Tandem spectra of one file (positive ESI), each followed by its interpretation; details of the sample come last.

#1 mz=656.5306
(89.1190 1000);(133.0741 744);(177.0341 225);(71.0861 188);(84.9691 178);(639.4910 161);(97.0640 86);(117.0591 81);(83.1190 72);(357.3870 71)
Ion formula C34H74NO10+; adduct and structure open. A better scan would help confirm this. It comes off at 18.0 min.

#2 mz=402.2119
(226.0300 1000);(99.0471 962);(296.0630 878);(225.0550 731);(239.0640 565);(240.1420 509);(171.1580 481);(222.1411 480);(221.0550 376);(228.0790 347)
Best ion formula, uncertain: C19H32NO8+. Much of the strong signal is not assigned to this ion. It comes off at 18.1 min.

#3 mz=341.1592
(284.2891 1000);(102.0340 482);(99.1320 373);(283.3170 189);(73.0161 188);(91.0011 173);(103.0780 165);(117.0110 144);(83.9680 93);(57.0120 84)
Unassigned. It comes off at 18.1 min.

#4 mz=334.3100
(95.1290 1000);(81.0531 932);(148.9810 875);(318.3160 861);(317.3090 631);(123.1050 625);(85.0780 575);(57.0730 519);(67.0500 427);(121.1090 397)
Best ion formula, uncertain: C22H40NO+. A better scan would help confirm this. Much of the strong signal is not assigned to this ion. It comes off at 18.0 min.

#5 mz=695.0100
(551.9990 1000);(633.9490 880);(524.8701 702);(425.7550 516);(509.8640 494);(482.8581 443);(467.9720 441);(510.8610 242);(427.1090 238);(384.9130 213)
Reads as inorganic or metal-containing ion. Confidence 0.65. It comes off at 18.1 min.

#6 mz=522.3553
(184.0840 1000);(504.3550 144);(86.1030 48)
Best ion formula, uncertain: C26H53NO7P+. A better scan would help confirm this. Much of the strong signal is not assigned to this ion. It comes off at 18.0 min.

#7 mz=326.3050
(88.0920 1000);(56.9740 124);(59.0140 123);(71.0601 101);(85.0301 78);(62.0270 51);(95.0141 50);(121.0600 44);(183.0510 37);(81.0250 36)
Best ion formula, uncertain: C20H40NO2+. Much of the strong signal is not assigned to this ion. It comes off at 18.1 min.

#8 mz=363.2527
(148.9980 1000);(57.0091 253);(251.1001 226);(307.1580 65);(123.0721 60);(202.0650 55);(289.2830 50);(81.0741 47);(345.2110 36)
Ion formula C22H35O4+; adduct and structure open. A better scan would help confirm this. Much of the strong signal is not assigned to this ion. It comes off at 18.1 min.

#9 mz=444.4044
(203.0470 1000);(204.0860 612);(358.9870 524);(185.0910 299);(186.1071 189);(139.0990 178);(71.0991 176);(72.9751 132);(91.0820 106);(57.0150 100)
Ion formula C26H54NO4+; adduct and structure open. A better scan would help confirm this. Much of the strong signal is not assigned to this ion. It comes off at 18.1 min.

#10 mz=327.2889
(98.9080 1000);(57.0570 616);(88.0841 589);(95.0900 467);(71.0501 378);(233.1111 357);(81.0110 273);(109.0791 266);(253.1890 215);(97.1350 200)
Unassigned. It comes off at 18.0 min.

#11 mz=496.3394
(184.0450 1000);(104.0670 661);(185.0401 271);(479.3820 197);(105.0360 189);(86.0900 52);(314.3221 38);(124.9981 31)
Best ion formula, uncertain: C24H51NO7P+. It comes off at 18.1 min.

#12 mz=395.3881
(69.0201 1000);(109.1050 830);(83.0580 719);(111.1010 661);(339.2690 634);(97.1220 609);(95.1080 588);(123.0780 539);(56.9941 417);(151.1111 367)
Ion formula C26H51O2+; adduct and structure open. A better scan would help confirm this. It comes off at 18.1 min.

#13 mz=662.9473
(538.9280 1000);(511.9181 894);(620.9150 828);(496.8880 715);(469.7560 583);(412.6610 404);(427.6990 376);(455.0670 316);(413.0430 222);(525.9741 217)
Reads as inorganic or metal-containing ion. Confidence 0.65. It comes off at 18.0 min.

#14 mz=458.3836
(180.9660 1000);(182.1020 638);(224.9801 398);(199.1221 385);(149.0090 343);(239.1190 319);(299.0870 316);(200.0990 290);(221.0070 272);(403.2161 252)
Ion formula C26H52NO5+; adduct and structure open. A better scan would help confirm this. Much of the strong signal is not assigned to this ion. It comes off at 18.1 min.

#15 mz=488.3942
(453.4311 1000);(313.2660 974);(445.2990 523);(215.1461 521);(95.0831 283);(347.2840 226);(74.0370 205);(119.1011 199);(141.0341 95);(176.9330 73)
Ion formula C27H54NO6+; adduct and structure open. A better scan would help confirm this. Much of the strong signal is not assigned to this ion. It comes off at 18.0 min.

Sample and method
Sample origin: Homo sapiens
Instrument: Orbitrap Eclipse
Run details: method: MS/MS in quadrupole linear ion trap; material: plasma (NIST SRM 1950 reference material)
Study: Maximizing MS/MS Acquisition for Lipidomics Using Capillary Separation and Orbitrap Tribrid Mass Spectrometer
